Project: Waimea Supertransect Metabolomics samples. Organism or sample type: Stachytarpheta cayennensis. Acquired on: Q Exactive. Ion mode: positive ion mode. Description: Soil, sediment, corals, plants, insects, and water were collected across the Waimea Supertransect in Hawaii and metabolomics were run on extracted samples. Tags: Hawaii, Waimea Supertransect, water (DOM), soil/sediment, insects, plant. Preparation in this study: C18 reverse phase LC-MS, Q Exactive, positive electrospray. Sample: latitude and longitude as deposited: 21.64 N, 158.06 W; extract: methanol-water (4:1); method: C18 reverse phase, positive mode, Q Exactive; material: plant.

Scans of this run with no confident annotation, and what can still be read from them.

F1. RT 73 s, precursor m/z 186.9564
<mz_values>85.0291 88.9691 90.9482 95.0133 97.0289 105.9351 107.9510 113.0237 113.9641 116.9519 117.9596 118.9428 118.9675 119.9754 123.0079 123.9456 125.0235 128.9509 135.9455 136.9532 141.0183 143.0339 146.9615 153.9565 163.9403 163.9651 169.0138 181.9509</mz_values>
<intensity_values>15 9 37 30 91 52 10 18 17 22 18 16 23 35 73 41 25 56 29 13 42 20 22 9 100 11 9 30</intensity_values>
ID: Likely inorganic or metal-containing ion.

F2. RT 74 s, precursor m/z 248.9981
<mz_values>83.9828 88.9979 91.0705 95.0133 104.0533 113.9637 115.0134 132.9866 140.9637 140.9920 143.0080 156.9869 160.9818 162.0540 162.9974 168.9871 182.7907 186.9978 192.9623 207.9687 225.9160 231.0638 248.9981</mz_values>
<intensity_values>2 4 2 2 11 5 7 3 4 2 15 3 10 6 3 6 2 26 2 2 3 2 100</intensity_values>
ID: Likely inorganic or metal-containing ion. This scan alone may not settle the call.

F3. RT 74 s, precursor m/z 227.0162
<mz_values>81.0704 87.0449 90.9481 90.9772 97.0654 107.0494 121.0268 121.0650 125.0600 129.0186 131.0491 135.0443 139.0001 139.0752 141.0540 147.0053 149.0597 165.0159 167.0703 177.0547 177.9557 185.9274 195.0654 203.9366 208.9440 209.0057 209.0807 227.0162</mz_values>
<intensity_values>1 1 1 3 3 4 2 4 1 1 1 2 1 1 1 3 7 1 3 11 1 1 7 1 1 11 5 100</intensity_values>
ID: Best ion formula, uncertain: C7H8NaO7+.

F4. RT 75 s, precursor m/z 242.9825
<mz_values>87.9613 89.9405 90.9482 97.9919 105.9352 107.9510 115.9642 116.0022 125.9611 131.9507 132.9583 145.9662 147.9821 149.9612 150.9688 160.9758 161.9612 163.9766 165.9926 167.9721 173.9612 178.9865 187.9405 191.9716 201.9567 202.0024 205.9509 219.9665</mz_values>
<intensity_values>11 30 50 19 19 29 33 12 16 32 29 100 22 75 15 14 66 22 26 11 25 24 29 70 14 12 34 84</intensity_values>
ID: Likely inorganic or metal-containing ion.

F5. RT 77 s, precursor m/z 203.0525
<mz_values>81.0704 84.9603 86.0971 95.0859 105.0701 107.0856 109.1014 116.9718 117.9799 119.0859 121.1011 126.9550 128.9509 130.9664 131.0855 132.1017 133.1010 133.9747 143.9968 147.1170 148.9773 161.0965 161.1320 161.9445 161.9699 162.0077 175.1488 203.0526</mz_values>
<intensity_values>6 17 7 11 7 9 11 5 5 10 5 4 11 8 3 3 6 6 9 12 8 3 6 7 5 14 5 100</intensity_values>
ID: Small ions: 131.0855 C10H11+, 105.0701 C8H9+. Formula: undetermined. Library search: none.

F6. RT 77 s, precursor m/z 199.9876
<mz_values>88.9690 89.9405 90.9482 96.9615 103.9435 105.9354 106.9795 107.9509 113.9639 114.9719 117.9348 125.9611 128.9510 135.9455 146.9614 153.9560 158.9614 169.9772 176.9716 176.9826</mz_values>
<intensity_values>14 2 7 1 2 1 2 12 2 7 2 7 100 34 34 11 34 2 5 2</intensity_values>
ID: Likely inorganic or metal-containing ion.

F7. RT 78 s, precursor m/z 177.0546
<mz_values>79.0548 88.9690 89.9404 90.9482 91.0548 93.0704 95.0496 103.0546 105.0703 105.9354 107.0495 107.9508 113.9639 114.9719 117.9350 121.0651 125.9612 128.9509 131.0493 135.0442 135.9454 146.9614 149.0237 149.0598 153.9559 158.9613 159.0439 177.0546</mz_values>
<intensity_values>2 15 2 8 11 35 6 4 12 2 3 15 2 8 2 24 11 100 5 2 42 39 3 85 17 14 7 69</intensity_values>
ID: Best ion formula, uncertain: C10H9O3+. Some main peaks are unassigned, so the spectrum may be mixed.

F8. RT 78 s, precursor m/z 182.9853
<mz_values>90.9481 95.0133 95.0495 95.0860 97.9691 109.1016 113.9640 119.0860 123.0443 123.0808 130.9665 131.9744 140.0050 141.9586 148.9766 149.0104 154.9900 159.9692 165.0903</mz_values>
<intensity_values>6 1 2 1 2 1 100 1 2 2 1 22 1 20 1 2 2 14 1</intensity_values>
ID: Likely inorganic or metal-containing ion.

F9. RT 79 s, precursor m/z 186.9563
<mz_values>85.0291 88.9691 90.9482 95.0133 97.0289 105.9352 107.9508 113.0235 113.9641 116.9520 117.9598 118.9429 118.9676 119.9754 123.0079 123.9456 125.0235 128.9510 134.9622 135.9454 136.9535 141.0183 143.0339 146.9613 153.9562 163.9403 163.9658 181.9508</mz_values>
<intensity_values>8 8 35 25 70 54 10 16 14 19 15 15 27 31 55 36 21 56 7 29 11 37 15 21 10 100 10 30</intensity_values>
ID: Likely inorganic or metal-containing ion.

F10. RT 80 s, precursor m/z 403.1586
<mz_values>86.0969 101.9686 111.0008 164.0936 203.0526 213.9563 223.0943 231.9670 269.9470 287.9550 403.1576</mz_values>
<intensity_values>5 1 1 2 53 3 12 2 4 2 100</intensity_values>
<ann>"" "" "" "" "C6H12NaO6+" "" "C10H16NaO4+" "" "" "" "C16H28NaO10+ precursor"</ann>
ID: Best ion formula, uncertain: C16H28NaO10+. This scan alone may not settle the call.

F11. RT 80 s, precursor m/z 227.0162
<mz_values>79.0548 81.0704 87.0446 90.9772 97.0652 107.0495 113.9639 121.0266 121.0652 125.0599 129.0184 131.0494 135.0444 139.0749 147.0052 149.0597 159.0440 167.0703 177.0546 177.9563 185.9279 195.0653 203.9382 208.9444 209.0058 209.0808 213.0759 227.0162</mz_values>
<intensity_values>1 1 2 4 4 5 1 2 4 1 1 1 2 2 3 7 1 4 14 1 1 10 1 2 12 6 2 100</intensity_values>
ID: Best ion formula, uncertain: C7H8NaO7+.

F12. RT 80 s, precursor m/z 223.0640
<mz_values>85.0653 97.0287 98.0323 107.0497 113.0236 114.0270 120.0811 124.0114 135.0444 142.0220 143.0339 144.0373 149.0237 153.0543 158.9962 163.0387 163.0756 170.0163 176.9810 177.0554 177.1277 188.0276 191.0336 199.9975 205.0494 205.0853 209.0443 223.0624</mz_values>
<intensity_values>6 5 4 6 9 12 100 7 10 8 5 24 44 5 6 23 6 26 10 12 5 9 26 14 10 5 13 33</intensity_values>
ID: Best ion formula, uncertain: C7H12NO7+. The selected precursor is its M+1 isotope peak.

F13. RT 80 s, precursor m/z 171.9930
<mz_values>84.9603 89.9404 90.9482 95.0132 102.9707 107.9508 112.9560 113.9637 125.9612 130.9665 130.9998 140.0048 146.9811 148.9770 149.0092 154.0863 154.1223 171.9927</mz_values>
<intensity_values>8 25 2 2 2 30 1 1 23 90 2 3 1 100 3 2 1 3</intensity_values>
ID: Likely inorganic or metal-containing ion.

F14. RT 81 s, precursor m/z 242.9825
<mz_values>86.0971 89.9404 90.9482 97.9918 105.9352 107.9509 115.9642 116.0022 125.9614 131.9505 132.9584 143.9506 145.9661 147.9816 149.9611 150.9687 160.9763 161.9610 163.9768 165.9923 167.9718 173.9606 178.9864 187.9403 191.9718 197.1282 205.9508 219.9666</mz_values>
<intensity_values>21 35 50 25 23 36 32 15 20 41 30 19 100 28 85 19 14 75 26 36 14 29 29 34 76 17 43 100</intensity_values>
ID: Likely inorganic or metal-containing ion.

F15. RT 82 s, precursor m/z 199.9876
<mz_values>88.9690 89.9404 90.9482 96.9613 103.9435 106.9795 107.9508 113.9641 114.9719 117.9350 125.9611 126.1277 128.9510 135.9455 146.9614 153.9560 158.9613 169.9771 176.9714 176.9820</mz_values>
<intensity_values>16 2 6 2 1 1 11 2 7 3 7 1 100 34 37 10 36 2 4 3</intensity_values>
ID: Likely inorganic or metal-containing ion.

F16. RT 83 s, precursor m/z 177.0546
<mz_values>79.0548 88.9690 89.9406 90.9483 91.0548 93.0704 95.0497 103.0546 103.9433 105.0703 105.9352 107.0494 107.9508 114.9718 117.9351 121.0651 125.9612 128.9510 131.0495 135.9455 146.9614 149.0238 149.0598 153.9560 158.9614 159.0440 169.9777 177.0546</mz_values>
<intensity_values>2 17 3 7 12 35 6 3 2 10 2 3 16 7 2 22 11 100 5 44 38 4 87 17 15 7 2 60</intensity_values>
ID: Best ion formula, uncertain: C10H9O3+. Some main peaks are unassigned, so the spectrum may be mixed.

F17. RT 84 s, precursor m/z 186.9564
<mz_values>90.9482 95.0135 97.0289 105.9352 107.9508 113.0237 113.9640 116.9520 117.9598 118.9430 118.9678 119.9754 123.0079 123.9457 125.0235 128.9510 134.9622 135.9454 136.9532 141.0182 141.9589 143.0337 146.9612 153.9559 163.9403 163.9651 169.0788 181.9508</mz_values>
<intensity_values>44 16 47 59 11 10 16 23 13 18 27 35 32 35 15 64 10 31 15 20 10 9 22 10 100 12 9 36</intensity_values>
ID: Likely inorganic or metal-containing ion.

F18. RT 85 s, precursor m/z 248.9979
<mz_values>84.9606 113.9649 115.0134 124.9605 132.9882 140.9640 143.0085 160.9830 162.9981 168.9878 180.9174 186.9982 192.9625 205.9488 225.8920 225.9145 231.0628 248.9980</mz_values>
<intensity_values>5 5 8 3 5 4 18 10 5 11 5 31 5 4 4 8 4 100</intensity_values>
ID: Likely inorganic or metal-containing ion. This scan alone may not settle the call.

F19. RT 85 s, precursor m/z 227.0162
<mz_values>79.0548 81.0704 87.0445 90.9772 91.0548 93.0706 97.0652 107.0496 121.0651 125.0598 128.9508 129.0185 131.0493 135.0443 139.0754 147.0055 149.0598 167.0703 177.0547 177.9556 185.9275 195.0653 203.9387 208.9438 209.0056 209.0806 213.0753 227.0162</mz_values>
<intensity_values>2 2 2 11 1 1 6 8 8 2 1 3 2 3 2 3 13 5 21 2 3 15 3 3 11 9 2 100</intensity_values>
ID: Best ion formula, uncertain: C7H8NaO7+.
